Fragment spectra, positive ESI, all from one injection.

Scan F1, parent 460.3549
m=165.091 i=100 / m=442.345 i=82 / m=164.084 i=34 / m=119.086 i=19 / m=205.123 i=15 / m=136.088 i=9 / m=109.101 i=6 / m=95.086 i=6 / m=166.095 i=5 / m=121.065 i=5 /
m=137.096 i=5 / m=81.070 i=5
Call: Neutral losses: H2O to 442.345. Ranked ion formulas (unconfirmed): C27H46N3O3+ (91% of fragment height); C25H51NO4P+ (88% of fragment height). The first would be C27H45N3O3 as [M+H]+. Under C27H46N3O3+: assigned ions: 442.345 C27H44N3O2+, 205.123 C13H17O2+, 165.091 C10H13O2+, 137.096 C9H13O+, 121.065 C8H9O+, 119.086 C9H11+, 109.101 C8H13+, 95.086 C7H11+, 81.070 C6H9+. It comes off at 457 s.

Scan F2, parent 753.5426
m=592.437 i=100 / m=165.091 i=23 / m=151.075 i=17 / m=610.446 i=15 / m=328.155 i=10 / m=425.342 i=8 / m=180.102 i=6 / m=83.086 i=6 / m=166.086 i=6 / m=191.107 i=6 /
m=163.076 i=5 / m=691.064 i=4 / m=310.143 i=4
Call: Low-mass fragments fit 83.086 C6H11+. Ranked ion formulas (unconfirmed): C45H73N2O7+ (84% of fragment height). It comes off at 457 s.

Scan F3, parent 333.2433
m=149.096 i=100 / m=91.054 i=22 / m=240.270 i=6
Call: Ion formula probably C21H33O3+. Another ion of the same compound would help confirm this. (p = 0.89). It comes off at 459 s.
Peak formulas, by exact mass: 91.054 C7H7+; 149.096 C10H13O+

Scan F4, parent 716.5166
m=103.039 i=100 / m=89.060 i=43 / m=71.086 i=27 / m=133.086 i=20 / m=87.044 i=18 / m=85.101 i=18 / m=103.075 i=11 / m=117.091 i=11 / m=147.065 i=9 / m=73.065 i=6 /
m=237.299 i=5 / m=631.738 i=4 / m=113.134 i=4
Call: Tentatively CCCCCCCCCCCCCOCCOCCOCCOCCOCCOCCOCCOCCOCCOCCOCC(=O)O or a related isomer (C35H70O13, [M+NH4]+). Likely class: Carboxylic acids and derivatives. (p = 0.52). It comes off at 466 s.
Peak formulas, by exact mass: 71.086 C5H11+; 73.065 C4H9O+; 85.101 C6H13+; 87.044 C4H7O2+; 89.060 C4H9O2+; 103.039 C4H7O3+; 103.075 C5H11O2+; 113.134 C8H17+; 117.091 C6H13O2+; 133.086 C6H13O3+; 147.065 C6H11O4+
Candidates for C35H70O13 [M+NH4]+, with the chance of each: CCCCCCCCCCCCCOCCOCCOCCOCCOCCOCCOCCOCCOCCOCCOCC(=O)O 0.34; none of these 0.66

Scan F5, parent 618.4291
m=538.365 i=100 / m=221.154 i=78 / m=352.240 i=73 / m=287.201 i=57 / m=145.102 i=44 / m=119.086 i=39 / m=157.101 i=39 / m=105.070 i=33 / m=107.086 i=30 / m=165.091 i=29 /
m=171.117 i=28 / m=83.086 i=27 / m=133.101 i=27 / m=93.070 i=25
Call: Low-mass fragments fit 171.117 C13H15+, 157.101 C12H13+, 145.102 C11H13+, 133.101 C10H13+, 119.086 C9H11+, 107.086 C8H11+, 105.070 C8H9+, 93.070 C7H9+, 83.086 C6H11+. Ranked ion formulas (unconfirmed): C36H61NO5P+ (100% of fragment height). It comes off at 469 s.

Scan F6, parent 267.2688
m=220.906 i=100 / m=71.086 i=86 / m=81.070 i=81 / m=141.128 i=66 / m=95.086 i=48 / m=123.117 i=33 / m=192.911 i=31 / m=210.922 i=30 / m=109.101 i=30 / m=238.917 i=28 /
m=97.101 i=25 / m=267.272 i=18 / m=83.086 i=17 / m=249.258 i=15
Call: Ion C18H35O+, likely [M+H]+ of C18H34O; structure open. (p = 0.77). It comes off at 471 s.
Peak formulas, by exact mass: 71.086 C5H11+; 81.070 C6H9+; 83.086 C6H11+; 95.086 C7H11+; 97.101 C7H13+; 109.101 C8H13+; 123.117 C9H15+; 141.128 C9H17O+; 249.258 C18H33+

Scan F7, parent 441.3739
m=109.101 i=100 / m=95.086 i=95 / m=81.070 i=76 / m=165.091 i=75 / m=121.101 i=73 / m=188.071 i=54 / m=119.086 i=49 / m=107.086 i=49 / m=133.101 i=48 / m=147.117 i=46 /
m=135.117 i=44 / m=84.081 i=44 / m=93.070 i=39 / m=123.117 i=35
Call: Low-mass fragments fit 147.117 C11H15+, 135.117 C10H15+, 133.101 C10H13+, 123.117 C9H15+, 119.086 C9H11+, 109.101 C8H13+, 107.086 C8H11+, 95.086 C7H11+, 93.070 C7H9+, 84.081 C5H10N+, 81.070 C6H9+. Possible markers: 84.081 (lysine or pipecolate immonium). It comes off at 474 s.

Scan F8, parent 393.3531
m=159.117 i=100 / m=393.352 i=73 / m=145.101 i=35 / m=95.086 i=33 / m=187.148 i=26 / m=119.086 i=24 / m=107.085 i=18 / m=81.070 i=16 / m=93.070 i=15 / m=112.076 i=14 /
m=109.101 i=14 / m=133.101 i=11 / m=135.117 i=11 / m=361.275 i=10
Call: Ion formula probably C29H45+. (p = 0.81). It comes off at 481 s.
Peak formulas, by exact mass: 81.070 C6H9+; 93.070 C7H9+; 95.086 C7H11+; 107.085 C8H11+; 109.101 C8H13+; 119.086 C9H11+; 133.101 C10H13+; 135.117 C10H15+; 145.101 C11H13+; 159.117 C12H15+; 187.148 C14H19+; 393.352 precursor
Candidates for C29H44 [M+H]+, with the chance of each: Cc1ccc2c(c1C)CCC1C2(C)CCC2C3(C)CCCC(C)(C)C3CCC12C 0.12; none of these 0.88

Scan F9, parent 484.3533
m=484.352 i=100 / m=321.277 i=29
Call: Ranked ion formulas (unconfirmed): C25H52NNaO4P+ (87% of fragment height). It comes off at 484 s.

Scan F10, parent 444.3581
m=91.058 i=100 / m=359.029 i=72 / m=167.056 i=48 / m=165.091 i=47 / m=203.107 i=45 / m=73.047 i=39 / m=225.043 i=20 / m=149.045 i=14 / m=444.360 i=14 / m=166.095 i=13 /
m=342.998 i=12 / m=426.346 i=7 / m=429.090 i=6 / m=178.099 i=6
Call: Low-mass fragments fit 149.045 C5H9O5+. It comes off at 484 s.

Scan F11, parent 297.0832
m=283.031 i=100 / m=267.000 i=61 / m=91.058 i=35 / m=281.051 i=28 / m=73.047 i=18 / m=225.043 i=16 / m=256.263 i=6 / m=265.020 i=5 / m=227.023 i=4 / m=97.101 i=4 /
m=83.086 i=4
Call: Likely iron adduct ion: FeC10H25O4S+. (p = 0.68). It comes off at 486 s.

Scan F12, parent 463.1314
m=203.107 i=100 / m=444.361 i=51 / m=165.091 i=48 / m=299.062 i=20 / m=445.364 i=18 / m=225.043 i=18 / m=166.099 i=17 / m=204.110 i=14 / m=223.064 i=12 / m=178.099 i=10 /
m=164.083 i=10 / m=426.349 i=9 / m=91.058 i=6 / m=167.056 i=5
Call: Ion formula probably C23H22F3N2O3S+. This scan alone may not settle the call. (p = 0.84). It comes off at 486 s.
Peak formulas, by exact mass: 91.058 C4H11S+; 165.091 C10H13O2+; 166.099 C10H14O2+•; 178.099 C11H14O2+•; 203.107 C13H15O2+; 299.062 C16H9F2N2O2+

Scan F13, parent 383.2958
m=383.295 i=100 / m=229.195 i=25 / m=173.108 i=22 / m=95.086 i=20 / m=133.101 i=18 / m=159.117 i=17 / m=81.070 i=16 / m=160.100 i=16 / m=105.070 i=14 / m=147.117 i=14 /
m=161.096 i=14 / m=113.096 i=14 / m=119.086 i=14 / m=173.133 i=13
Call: Ion formula probably C26H39O2+. (p = 0.84). It comes off at 495 s.
Peak formulas, by exact mass: 81.070 C6H9+; 95.086 C7H11+; 105.070 C8H9+; 113.096 C7H13O+; 119.086 C9H11+; 133.101 C10H13+; 147.117 C11H15+; 159.117 C12H15+; 161.096 C11H13O+; 173.133 C13H17+; 229.195 C17H25+; 383.295 precursor

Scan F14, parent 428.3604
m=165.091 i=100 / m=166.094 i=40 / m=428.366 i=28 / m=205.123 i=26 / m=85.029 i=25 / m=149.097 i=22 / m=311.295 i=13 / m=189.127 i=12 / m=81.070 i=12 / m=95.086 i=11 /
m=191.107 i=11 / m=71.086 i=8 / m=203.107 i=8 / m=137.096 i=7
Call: Ion formula probably C29H47O2+. The selected precursor is its M+1 isotope peak. (p = 0.86). It comes off at 496 s.

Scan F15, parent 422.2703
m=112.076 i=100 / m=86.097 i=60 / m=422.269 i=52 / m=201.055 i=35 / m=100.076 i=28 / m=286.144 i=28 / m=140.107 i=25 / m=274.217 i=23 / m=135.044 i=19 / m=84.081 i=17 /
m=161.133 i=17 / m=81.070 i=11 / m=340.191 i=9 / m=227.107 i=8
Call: Ion C27H36NO3+, likely [M+H]+ of C27H35NO3; structure open. (p = 0.76). It comes off at 498 s.
Peak formulas, by exact mass: 81.070 C6H9+; 84.081 C5H10N+; 86.097 C5H12N+; 100.076 C5H10NO+; 112.076 C6H10NO+; 135.044 C8H7O2+; 140.107 C8H14NO+; 161.133 C12H17+; 201.055 C12H9O3+; 227.107 C15H15O2+; 274.217 C18H28NO+; 286.144 C17H20NO3+; 340.191 C21H26NO3+; 422.269 precursor
Candidates for C27H35NO3 [M+H]+, with the chance of each: CC(C)=CCCC1=CCC(C=Cc2ccc3c(c2)OCO3)C(C(=O)N2CCCCC2)C1 (in silico) 0.10; none of these 0.90

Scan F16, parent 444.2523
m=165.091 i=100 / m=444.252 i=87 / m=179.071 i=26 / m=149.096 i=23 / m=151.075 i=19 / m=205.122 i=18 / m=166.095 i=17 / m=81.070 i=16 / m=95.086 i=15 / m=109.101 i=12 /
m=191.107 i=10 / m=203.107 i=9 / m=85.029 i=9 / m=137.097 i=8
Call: Ion C27H35NNaO3+, likely [M+Na]+ of C27H35NO3; structure open. Another ion of the same compound would help confirm this. (p = 0.74). It comes off at 499 s.
Peak formulas, by exact mass: 81.070 C6H9+; 85.029 C4H5O2+; 95.086 C7H11+; 109.101 C8H13+; 137.097 C9H13O+; 149.096 C10H13O+; 151.075 C9H11O2+; 165.091 C10H13O2+; 179.071 C10H11O3+; 191.107 C12H15O2+; 203.107 C13H15O2+; 205.122 C13H17O2+; 444.252 precursor

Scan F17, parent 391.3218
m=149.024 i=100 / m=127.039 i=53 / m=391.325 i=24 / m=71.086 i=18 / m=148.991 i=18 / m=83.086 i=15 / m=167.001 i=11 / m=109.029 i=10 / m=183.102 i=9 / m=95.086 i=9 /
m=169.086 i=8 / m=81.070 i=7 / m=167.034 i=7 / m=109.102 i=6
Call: The ion is C25H43O3+. It comes off at 500 s.

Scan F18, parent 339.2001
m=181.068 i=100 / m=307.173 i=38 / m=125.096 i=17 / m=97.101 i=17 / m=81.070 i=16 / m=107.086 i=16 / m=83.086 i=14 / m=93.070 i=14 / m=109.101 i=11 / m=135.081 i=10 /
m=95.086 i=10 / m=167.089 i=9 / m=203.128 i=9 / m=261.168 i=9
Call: Neutral losses: CH4O to 307.173. Ranked ion formulas (unconfirmed): C19H31O3S+ (96% of fragment height). Under C19H31O3S+: assigned ions: 307.173 C18H27O2S+, 261.168 C17H25S+, 181.068 C10H13OS+, 167.089 C10H15S+, 135.081 C9H11O+, 125.096 C8H13O+, 109.101 C8H13+, 107.086 C8H11+, 97.101 C7H13+, 95.086 C7H11+, 93.070 C7H9+, 83.086 C6H11+, 81.070 C6H9+. It comes off at 502 s.

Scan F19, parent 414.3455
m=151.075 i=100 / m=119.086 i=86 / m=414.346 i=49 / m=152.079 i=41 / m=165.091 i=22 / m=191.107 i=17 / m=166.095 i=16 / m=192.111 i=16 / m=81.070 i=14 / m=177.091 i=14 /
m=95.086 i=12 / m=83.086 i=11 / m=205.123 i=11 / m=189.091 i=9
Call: Tentatively CC(C)=CCCC(C)CCCC(C)=CCCC1(C)CCc2cc(O)c(C)c(C)c2O1 or a related isomer (C28H44O2, [M+H]+). Likely class: Prenol lipids. The selected precursor is its M+1 isotope peak. (p = 0.50). It comes off at 507 s.

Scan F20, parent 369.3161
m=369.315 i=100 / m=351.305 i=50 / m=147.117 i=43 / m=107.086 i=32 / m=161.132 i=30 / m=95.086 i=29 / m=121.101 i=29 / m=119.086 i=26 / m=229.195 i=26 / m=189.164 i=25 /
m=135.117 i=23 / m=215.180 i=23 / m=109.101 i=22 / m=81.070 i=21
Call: Neutral losses: H2O to 351.305. Low-mass fragments fit 161.132 C12H17+, 147.117 C11H15+, 135.117 C10H15+, 119.086 C9H11+, 109.101 C8H13+, 107.086 C8H11+, 95.086 C7H11+, 81.070 C6H9+. It comes off at 510 s.

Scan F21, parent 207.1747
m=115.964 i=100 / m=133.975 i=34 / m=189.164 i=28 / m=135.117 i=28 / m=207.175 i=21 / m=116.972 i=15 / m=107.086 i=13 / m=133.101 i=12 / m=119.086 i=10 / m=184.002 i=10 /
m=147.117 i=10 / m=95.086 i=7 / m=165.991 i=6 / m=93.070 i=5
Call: Ion C14H23O+, likely [M+H]+ of C14H22O; structure open. Much of the strong signal is not assigned to this ion. It comes off at 510 s.

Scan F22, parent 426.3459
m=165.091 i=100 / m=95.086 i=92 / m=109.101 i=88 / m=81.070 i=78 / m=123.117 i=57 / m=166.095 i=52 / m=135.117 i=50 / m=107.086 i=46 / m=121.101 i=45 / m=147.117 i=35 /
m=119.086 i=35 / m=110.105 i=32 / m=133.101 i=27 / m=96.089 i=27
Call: Ion C29H45O2+, likely [M+H]+ of C29H44O2; structure open. The selected precursor is its M+1 isotope peak. (p = 0.76). It comes off at 513 s.

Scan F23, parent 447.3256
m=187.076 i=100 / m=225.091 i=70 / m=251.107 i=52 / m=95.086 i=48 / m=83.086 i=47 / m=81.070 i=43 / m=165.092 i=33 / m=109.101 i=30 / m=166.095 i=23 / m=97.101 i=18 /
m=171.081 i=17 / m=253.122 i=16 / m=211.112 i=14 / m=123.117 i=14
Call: Ion C31H43O2+, likely [M+H]+ of C31H42O2; structure open. Likely class: Prenol lipids. (p = 0.76). It comes off at 517 s.
Peak formulas, by exact mass: 81.070 C6H9+; 83.086 C6H11+; 95.086 C7H11+; 97.101 C7H13+; 109.101 C8H13+; 123.117 C9H15+; 165.092 C10H13O2+; 171.081 C12H11O+; 187.076 C12H11O2+; 211.112 C15H15O+; 225.091 C15H13O2+; 251.107 C17H15O2+; 253.122 C17H17O2+
Candidates for C31H42O2 [M+H]+, with the chance of each: CC(=CCCC(C)=CCC1=C(C)C(=O)c2ccccc2C1=O)CCC=C(C)CCCC(C)C (in silico) 0.14; CC(C)=CCCC(C)=CCCC(C)=CCCC1(C)CCc2c(C)c(O)c3ccccc3c2O1 0.03; none of these 0.83

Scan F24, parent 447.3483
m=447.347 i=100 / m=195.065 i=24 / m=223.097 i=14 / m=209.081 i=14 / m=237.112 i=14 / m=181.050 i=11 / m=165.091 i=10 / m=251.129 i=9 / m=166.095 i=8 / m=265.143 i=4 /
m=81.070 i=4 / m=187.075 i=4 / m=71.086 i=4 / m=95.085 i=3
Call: Ion formula probably C28H47O4+. (p = 0.75). It comes off at 522 s.
Peak formulas, by exact mass: 71.086 C5H11+; 81.070 C6H9+; 95.085 C7H11+; 165.091 C10H13O2+; 181.050 C9H9O4+; 187.075 C12H11O2+; 195.065 C10H11O4+; 209.081 C11H13O4+; 223.097 C12H15O4+; 237.112 C13H17O4+; 251.129 C14H19O4+; 447.347 precursor

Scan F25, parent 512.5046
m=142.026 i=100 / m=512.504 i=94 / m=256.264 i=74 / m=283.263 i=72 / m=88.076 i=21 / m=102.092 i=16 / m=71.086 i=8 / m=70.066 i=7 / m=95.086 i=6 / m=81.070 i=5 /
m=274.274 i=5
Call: The ion is C32H66NO3+. (p = 0.99). It comes off at 524 s.
Peak formulas, by exact mass: 71.086 C5H11+; 81.070 C6H9+; 95.086 C7H11+; 256.264 C16H34NO+; 274.274 C16H36NO2+; 283.263 C18H35O2+; 512.504 precursor

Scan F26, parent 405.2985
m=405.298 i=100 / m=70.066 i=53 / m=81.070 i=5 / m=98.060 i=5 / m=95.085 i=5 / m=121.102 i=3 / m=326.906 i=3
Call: Low-mass fragments fit 98.060 C5H8NO+, 95.085 C7H11+, 81.070 C6H9+, 70.066 C4H8N+. Possible markers: 70.066 (proline immonium). It comes off at 525 s.

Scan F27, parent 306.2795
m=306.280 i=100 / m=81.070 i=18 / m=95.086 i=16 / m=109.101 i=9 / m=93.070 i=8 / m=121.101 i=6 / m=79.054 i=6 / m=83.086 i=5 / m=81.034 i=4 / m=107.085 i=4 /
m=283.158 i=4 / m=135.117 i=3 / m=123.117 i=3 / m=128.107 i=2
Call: Ion C20H36NO+, likely [M+H]+ of C20H35NO; structure open. (p = 0.95). It comes off at 528 s.
Peak formulas, by exact mass: 79.054 C6H7+; 81.034 C5H5O+; 81.070 C6H9+; 83.086 C6H11+; 93.070 C7H9+; 95.086 C7H11+; 107.085 C8H11+; 109.101 C8H13+; 123.117 C9H15+; 128.107 C7H14NO+; 135.117 C10H15+; 306.280 precursor

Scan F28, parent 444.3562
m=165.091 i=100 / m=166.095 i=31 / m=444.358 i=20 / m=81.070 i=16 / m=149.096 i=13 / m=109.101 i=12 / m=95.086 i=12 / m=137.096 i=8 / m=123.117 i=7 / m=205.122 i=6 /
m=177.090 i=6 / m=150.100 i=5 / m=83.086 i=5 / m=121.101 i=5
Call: The ion is C29H47O3+. Likely class: Prenol lipids. The selected precursor is its M+1 isotope peak. (p = 0.98). It comes off at 529 s.

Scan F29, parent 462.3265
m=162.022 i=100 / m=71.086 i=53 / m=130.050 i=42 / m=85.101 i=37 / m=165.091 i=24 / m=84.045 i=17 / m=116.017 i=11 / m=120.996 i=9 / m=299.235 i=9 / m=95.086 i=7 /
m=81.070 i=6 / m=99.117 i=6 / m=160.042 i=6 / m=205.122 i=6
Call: Ranked ion formulas (unconfirmed): C24H48NO5S+ (86% of fragment height). Under C24H48NO5S+: fragment formulas: 205.122 C13H17O2+, 165.091 C10H13O2+, 162.022 C5H8NO3S+, 160.042 C6H10NO2S+, 130.050 C5H8NO3+, 120.996 C3H5O3S+, 116.017 C4H6NOS+, 99.117 C7H15+, 95.086 C7H11+, 85.101 C6H13+, 84.045 C4H6NO+, 81.070 C6H9+, 71.086 C5H11+. It comes off at 532 s.

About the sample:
The study covers: Homo sapiens, Solanum lycopersicum
Instrument: Q Exactive
Run details: material: mixture of extracts; extract: 70/30 methanol/water, SPE; method: C18-RTshift chromatography, positive mode, Q Exactive; group: mixture percent fecal 1_fecal 2_tomato_serum: 0_50_0_50
Data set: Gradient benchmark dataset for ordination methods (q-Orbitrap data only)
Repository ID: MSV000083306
